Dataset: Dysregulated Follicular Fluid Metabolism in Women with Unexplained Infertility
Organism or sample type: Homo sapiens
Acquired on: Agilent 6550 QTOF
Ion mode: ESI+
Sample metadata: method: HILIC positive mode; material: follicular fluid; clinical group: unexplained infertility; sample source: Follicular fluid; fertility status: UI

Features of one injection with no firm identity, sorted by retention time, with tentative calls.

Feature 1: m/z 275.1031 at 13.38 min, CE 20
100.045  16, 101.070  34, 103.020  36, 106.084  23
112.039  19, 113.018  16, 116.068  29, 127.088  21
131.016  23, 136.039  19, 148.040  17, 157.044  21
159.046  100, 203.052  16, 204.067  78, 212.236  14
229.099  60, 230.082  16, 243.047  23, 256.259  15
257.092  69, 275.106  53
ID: Precursor loses H2O to 257.092, CH3NO to 230.082. Fragments with one fitting formula: 101.070 C4H9N2O+.

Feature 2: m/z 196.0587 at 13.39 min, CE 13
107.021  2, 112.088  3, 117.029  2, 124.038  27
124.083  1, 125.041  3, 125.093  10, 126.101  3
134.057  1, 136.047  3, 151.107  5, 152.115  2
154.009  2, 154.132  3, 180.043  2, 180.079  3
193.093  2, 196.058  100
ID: Fragments with one fitting formula: 124.038 C6H6NO2+.

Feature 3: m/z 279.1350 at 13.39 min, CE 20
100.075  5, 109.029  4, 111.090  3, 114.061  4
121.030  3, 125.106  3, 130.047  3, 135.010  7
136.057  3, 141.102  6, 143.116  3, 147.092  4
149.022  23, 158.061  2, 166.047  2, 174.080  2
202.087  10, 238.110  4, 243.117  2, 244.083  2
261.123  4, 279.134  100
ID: Precursor loses H2O to 261.123, C5H8O4 to 147.092. Fragments with one fitting formula: 125.106 C7H13N2+, 100.075 C5H10NO+.

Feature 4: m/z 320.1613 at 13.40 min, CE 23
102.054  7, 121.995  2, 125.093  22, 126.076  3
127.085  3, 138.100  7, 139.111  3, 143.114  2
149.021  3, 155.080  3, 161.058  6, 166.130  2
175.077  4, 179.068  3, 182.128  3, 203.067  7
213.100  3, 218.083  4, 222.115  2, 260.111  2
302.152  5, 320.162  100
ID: Fragments with one fitting formula: 155.080 C7H11N2O2+, 139.111 C9H15O+, 127.085 C6H11N2O+, 102.054 C4H8NO2+.

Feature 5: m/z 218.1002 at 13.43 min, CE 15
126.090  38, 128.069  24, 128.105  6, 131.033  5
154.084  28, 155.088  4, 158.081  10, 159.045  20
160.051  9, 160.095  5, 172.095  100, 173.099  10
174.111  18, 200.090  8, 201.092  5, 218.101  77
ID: Precursor loses CO2 to 174.111, CH2O2 to 172.095, CH2O2 + H2O to 154.084. Fragments with one fitting formula: 174.111 C8H16NO3+, 172.095 C8H14NO3+, 154.084 C8H12NO2+, 128.069 C6H10NO2+.

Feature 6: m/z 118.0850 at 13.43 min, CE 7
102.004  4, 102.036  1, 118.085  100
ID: The ion is C5H12NO2+. A better scan would help confirm this.

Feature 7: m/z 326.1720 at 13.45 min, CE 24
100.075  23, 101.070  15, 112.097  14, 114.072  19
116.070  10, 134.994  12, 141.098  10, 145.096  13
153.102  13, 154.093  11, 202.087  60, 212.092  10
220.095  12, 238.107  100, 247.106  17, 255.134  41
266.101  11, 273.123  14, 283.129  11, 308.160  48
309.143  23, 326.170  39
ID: Precursor loses H2O to 308.160. Fragments with one fitting formula: 145.096 C6H13N2O2+, 116.070 C5H10NO2+, 101.070 C4H9N2O+, 100.075 C5H10NO+.

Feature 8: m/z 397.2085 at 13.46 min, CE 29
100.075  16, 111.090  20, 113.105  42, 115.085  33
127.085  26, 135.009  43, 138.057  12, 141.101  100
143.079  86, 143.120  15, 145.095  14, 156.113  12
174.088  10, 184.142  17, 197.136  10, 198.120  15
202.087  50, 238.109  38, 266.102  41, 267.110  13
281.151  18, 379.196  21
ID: Precursor loses H2O to 379.196. Fragments with one fitting formula: 141.101 C7H13N2O+, 100.075 C5H10NO+.

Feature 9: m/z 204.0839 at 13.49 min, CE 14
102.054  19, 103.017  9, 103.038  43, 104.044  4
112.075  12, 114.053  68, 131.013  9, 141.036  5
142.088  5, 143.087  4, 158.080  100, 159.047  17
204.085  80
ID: C8H14NO5+; most likely C8H13NO5 as [M+H]+. No structure assigned. Estimated probability 0.79.
Fragment ions: 102.054 C4H8NO2+; 103.038 C4H7O3+; 112.075 C6H10NO+; 114.053 C5H8NO2+; 158.080 C7H12NO3+; 204.085 precursor

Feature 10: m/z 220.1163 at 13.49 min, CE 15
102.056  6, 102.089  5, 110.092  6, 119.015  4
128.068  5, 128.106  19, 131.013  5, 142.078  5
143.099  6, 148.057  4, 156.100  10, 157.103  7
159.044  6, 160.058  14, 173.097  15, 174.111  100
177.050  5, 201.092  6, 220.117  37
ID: C9H18NO5+; most likely C9H17NO5 as [M+H]+. No structure assigned. Estimated probability 0.85.
Fragment ions: 128.106 C7H14NO+; 156.100 C8H14NO2+; 160.058 C6H10NO4+; 174.111 C8H16NO3+; 220.117 precursor

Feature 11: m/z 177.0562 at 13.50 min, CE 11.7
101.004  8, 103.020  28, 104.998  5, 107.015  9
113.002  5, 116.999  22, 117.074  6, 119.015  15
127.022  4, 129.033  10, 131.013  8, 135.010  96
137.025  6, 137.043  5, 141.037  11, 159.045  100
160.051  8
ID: Reads as aluminium adduct ion (AlC5H12NO4+). Estimated probability 0.73.

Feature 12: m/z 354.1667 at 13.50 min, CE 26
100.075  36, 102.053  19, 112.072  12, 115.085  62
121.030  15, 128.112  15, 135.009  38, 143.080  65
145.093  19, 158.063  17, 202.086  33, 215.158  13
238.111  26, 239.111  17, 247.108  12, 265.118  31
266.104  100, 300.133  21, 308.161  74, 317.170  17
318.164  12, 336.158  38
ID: Tentative formulas, best first: C15H25N5O3P+ 0.09. Precursor loses CH2O2 to 308.161. Fragments with one fitting formula: 143.080 C6H11N2O2+, 115.085 C5H11N2O+, 100.075 C5H10NO+.

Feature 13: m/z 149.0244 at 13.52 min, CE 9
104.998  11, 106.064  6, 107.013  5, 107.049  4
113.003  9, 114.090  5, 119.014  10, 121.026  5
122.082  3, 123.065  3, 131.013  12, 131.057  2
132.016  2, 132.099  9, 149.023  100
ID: Precursor loses H2O to 131.013, CH2O to 119.014, 2 H2O to 113.003, C2H2O to 107.013.

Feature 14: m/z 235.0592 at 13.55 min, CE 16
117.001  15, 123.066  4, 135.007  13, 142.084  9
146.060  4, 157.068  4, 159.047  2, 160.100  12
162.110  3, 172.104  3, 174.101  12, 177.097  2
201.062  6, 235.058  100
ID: No annotation.

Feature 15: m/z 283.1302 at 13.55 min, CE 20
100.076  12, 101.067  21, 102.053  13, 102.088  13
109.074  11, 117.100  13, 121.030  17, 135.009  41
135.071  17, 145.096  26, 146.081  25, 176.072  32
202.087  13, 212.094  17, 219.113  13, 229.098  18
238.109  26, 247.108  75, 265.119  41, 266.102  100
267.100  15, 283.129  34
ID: C10H23N2O5S+; most likely C10H22N2O5S as [M+H]+. No structure assigned. Estimated probability 0.75.
Fragment ions: 117.100 C5H13N2O+; 121.030 C4H9O2S+; 135.009 C4H7O3S+; 145.096 C6H13N2O2+; 176.072 C7H14NO2S+; 202.087 C9H16NO2S+; 212.094 C7H18NO4S+; 229.098 C10H17N2O2S+; 238.109 C9H20NO4S+; 247.108 C10H19N2O3S+; 265.119 C10H21N2O4S+; 283.129 precursor

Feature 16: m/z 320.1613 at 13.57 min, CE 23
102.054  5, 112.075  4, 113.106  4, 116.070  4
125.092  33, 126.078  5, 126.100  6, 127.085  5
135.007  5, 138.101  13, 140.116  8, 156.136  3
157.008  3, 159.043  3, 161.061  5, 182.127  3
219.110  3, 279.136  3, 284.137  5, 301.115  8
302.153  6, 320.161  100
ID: Fragments with one fitting formula: 138.101 C7H12N3+, 127.085 C6H11N2O+, 113.106 C6H13N2+, 102.054 C4H8NO2+.

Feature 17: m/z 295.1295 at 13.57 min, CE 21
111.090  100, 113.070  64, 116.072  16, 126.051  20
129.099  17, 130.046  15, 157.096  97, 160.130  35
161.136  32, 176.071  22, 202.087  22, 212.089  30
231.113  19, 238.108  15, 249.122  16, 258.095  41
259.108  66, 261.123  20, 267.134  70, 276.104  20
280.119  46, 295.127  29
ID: Tentative formulas, best first: C11H23N2O5S+ 0.23. Precursor loses CO to 267.134, 2 H2O to 259.108, CH2O2 + H2O to 231.113. Fragments with one fitting formula: 157.096 C7H13N2O2+, 111.090 C6H11N2+.

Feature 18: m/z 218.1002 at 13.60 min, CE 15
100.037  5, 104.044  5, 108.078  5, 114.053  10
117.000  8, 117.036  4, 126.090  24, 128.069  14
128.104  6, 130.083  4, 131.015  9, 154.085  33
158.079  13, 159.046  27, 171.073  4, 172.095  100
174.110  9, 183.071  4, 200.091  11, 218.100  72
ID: C9H16NO5+; most likely C9H15NO5 as [M+H]+. No structure assigned. Likely class: Carboxylic acids and derivatives. A better scan would help confirm this. Estimated probability 0.80.
Fragment ions: 114.053 C5H8NO2+; 126.090 C7H12NO+; 128.069 C6H10NO2+; 154.085 C8H12NO2+; 158.079 C7H12NO3+; 172.095 C8H14NO3+; 174.110 C8H16NO3+; 218.100 precursor

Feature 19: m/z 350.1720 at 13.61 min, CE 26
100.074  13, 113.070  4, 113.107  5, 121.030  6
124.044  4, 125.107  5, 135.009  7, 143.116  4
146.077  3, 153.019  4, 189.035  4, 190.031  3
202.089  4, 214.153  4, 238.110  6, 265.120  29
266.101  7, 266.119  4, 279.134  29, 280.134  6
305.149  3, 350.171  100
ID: Precursor loses CH3NO to 305.149. Fragments with one fitting formula: 113.070 C5H9N2O+, 100.074 C5H10NO+.

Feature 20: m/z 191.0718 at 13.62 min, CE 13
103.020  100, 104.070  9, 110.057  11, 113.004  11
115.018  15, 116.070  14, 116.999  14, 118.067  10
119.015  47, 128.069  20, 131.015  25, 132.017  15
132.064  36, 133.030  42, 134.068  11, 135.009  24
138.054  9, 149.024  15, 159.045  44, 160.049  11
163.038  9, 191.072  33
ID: Precursor loses CH4O to 159.045, C3H6 to 149.024, C4H8 to 135.009. Fragments with one fitting formula: 128.069 C6H10NO2+.

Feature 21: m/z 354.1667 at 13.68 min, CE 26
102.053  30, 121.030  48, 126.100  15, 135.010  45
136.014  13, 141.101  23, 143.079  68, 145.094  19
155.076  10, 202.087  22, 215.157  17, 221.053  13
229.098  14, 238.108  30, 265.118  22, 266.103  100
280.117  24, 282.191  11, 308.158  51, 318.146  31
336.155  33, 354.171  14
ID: Precursor loses H2O to 336.155. Fragments with one fitting formula: 141.101 C7H13N2O+.

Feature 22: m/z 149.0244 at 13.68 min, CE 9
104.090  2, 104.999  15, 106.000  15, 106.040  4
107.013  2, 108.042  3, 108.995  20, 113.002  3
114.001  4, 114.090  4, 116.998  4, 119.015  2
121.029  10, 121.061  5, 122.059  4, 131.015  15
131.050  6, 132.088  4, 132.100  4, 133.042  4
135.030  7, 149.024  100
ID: Precursor loses CO to 121.029, CH4O to 116.998, 2 H2O to 113.002, C2H2O to 107.013.
